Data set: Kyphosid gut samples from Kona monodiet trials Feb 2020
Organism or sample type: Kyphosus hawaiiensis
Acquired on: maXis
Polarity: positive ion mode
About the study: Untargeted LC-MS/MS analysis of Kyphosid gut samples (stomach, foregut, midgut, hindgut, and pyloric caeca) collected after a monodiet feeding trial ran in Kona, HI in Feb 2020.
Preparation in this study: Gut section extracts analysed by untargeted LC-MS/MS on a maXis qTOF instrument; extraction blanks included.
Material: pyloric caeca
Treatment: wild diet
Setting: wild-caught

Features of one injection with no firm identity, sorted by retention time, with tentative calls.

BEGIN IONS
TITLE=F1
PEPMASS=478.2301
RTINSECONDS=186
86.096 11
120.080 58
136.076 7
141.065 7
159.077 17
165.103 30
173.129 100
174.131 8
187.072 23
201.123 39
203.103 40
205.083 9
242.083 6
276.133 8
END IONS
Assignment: C22H32N5O7+; most likely C22H31N5O7 as [M+H]+. No structure assigned. A better scan would help confirm this. (p = 0.85).
Structure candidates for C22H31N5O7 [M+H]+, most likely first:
NC(=O)CCC(NC(=O)C(N)Cc1ccccc1)C(=O)N1CCCC1C(=O)NC(CO)C(=O)O (in silico): 0.18
other: 0.82
Peaks:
276.133 C14H18N3O3+
203.103 C8H15N2O4+
201.123 C9H17N2O3+
187.072 C7H11N2O4+
173.129 C8H17N2O2+
165.103 C9H13N2O+
141.065 C6H9N2O2+
136.076 C8H10NO+
120.080 C8H10N+
86.096 C5H12N+

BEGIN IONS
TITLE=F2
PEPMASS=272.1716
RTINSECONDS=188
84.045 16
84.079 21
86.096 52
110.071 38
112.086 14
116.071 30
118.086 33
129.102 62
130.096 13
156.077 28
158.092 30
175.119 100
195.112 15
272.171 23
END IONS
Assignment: Tentative composition C11H22N5O3+. (p = 0.88).
Peaks:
272.171 C11H22N5O3+ (precursor)
195.112 C10H15N2O2+ (CH7N3O lost)
175.119 C6H15N4O2+ (C5H7NO lost)
158.092 C6H12N3O2+ (C5H10N2O lost)
156.077 C6H10N3O2+ (C5H12N2O lost)
130.096 C5H12N3O+ (C6H10N2O2 lost)
129.102 C6H13N2O+ (C5H9N3O2 lost)
118.086 C5H12NO2+ (C6H10N4O lost)
116.071 C5H10NO2+ (C6H12N4O lost)
112.086 C5H10N3+ (C6H12N2O3 lost)
110.071 C5H8N3+ (C6H14N2O3 lost)
86.096 C5H12N+ (C6H10N4O3 lost)
84.045 C4H6NO+ (C7H16N4O2 lost)

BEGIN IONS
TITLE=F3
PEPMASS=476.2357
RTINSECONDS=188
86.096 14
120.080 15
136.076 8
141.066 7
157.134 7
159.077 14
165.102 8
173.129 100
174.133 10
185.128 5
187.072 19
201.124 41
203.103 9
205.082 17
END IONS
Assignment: By mass alone: 141.066 C6H9N2O2+, 136.076 C8H10NO+, 120.080 C8H10N+, 86.096 C5H12N+.

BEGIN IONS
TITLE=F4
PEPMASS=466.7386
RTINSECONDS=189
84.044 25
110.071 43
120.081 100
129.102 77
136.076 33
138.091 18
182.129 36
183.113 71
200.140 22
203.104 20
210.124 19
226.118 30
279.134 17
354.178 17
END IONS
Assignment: By mass alone: 138.091 C8H12NO+, 136.076 C8H10NO+, 129.102 C6H13N2O+, 120.081 C8H10N+, 84.044 C4H6NO+. Commonly read as 136.076 (tyrosine immonium), 120.081 (phenylalanine immonium), 84.044 (glutamate or glutamine fragment), though other structures fit.

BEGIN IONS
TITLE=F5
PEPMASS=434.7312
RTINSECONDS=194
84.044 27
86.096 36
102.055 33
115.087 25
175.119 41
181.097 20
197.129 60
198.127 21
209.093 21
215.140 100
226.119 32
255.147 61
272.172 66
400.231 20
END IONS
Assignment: By mass alone: 115.087 C5H11N2O+, 102.055 C4H8NO2+, 86.096 C5H12N+, 84.044 C4H6NO+. Commonly read as 86.096 (leucine or isoleucine immonium), 84.044 (glutamate or glutamine fragment), though other structures fit.

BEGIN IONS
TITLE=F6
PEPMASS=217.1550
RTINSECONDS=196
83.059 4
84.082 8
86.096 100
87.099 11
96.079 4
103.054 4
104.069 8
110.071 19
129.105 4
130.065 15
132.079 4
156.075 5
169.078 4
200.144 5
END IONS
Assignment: C10H21N2O3+; most likely C10H20N2O3 as [M+H]+. No structure assigned. Likely class: Carboxylic acids and derivatives. (p = 0.83).
Peaks:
103.054 C8H7+ (C2H14N2O3 lost)
86.096 C5H12N+ (C5H9NO3 lost)
84.082 C5H10N+ (C5H11NO3 lost)

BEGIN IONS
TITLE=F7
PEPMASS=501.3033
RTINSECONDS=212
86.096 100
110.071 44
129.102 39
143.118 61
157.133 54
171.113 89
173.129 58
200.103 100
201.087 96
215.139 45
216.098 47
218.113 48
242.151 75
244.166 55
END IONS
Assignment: By mass alone: 157.133 C8H17N2O+, 143.118 C7H15N2O+, 86.096 C5H12N+. Commonly read as 86.096 (leucine or isoleucine immonium), though other structures fit.

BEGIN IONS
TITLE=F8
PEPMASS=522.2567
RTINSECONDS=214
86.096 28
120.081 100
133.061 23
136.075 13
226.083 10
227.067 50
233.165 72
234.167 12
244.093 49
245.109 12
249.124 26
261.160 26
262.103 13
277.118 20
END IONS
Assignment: By mass alone: 120.081 C8H10N+, 86.096 C5H12N+. Commonly read as 120.081 (phenylalanine immonium), 86.096 (leucine or isoleucine immonium), though other structures fit.

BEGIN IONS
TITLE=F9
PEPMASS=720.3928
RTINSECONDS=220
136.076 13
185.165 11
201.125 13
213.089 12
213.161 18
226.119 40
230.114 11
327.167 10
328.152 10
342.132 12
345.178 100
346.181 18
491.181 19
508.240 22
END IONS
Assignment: By mass alone: 136.076 C8H10NO+.

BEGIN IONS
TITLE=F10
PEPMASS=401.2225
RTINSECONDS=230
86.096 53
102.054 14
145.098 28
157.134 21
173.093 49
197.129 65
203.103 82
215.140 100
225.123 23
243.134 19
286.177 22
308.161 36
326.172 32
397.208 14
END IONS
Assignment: Tentative composition C18H33N4O4S+. This ion alone may not settle the call. (p = 0.74).
Peaks:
308.161 C15H22N3O4+ (C3H11NS lost)
286.177 C16H22N4O+•
243.134 C11H19N2O4+ (C7H14N2S lost)
225.123 C11H17N2O3+ (C7H16N2OS lost)
215.140 C10H19N2O3+ (C8H14N2OS lost)
203.103 C8H15N2O4+ (C10H18N2S lost)
197.129 C10H17N2O2+
173.093 C7H13N2O3+
157.134 C8H17N2O+
145.098 C6H13N2O2+
102.054 C4H8NO2+
86.096 C5H12N+

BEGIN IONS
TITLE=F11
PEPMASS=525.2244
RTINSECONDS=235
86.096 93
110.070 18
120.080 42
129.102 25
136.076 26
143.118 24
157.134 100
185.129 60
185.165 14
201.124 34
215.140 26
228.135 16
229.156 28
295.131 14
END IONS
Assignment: By mass alone: 143.118 C7H15N2O+, 136.076 C8H10NO+, 129.102 C6H13N2O+, 120.080 C8H10N+, 110.070 C5H8N3+, 86.096 C5H12N+. Commonly read as 136.076 (tyrosine immonium), 120.080 (phenylalanine immonium), 110.070 (histidine immonium), though other structures fit.

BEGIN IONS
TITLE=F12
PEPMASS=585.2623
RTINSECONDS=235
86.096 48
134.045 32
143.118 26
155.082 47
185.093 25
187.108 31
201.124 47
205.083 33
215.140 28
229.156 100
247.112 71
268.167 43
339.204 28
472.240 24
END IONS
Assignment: By mass alone: 143.118 C7H15N2O+, 86.096 C5H12N+. Commonly read as 86.096 (leucine or isoleucine immonium), though other structures fit. Tentative formulas, best first: C22H41N4O14+ (88% of fragment height).

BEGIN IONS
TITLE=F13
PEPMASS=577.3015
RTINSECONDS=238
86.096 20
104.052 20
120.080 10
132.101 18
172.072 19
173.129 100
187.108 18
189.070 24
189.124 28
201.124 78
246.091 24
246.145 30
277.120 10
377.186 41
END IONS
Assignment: By mass alone: 120.080 C8H10N+, 86.096 C5H12N+. Commonly read as 86.096 (leucine or isoleucine immonium), though other structures fit.

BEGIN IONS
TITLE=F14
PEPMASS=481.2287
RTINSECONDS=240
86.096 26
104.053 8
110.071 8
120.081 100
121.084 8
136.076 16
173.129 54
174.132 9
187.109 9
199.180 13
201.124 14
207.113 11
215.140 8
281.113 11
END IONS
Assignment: Tentative composition C22H33N4O8+. A better scan would help confirm this. (p = 0.73).
Structure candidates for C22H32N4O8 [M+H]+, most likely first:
CC(C)CC(NC(=O)C(N)CO)C(=O)NC(CC(=O)O)C(=O)NC(Cc1ccccc1)C(=O)O (in silico): 0.10
CCC(C)C(NC(=O)C(N)CO)C(=O)NC(CC(=O)O)C(=O)NC(Cc1ccccc1)C(=O)O (in silico): 0.03
other: 0.87
Peaks:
281.113 C13H17N2O5+
207.113 C11H15N2O2+
201.124 C9H17N2O3+
199.180 C11H23N2O+
173.129 C8H17N2O2+
136.076 C8H10NO+
120.081 C8H10N+
110.071 C5H8N3+
86.096 C5H12N+

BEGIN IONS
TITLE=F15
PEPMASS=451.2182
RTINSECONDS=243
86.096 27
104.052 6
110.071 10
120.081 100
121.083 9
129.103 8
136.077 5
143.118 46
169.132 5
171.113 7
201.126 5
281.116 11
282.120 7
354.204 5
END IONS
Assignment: C21H31N4O7+; most likely C21H30N4O7 as [M+H]+. No structure assigned. (p = 0.77).
Peaks:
281.116 C18H17O3+ (C3H14N4O4 lost)
171.113 C8H15N2O2+
169.132 C9H17N2O+
143.118 C7H15N2O+
129.103 C6H13N2O+
120.081 C8H10N+
110.071 C5H8N3+
86.096 C5H12N+
